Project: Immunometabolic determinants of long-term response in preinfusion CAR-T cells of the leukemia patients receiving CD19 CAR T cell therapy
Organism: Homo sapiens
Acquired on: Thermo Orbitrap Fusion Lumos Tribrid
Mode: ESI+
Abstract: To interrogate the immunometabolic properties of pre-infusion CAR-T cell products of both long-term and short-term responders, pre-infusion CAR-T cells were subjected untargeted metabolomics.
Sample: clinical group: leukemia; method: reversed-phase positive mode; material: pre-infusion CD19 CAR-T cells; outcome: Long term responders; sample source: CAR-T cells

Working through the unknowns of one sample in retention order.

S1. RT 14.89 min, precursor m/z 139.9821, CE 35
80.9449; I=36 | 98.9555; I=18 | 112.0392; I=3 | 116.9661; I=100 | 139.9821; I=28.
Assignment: Reads as inorganic or metal-containing ion. (p = 0.80)

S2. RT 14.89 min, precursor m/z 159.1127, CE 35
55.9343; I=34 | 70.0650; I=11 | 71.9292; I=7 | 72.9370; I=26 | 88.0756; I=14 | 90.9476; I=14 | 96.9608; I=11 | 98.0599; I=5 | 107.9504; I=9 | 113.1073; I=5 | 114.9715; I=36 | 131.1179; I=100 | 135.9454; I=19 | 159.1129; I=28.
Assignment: [M+H]+ of C7H14N2O2; a weak lead is 4-(2-hydroxyethyl)piperazine-1-carbaldehyde, O=CN1CCN(CCO)CC1 or something close to it. The spectrum may be mixed.

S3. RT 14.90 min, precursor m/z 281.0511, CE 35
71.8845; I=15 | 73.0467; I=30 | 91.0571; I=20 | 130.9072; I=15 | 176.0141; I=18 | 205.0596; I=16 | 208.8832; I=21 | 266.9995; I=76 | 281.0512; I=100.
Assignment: Reads as siloxane background ion. (p = 0.95)

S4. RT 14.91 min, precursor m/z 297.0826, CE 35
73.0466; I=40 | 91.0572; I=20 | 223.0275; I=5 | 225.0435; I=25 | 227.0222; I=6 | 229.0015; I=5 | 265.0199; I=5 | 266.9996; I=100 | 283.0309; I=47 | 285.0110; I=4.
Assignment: Reads as siloxane background ion. (p = 0.95)

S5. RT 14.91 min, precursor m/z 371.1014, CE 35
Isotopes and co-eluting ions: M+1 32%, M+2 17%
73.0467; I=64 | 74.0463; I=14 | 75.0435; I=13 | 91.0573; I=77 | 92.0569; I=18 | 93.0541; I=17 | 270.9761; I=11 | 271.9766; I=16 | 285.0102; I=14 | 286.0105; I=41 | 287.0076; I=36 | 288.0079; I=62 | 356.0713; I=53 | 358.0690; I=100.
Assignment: Reads as metal adduct ion. (p = 0.50)

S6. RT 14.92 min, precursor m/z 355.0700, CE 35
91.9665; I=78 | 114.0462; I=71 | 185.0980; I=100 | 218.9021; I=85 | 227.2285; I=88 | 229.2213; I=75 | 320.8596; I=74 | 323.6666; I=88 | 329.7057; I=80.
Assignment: Reads as siloxane background ion. This scan alone may not settle the call. (p = 0.93)
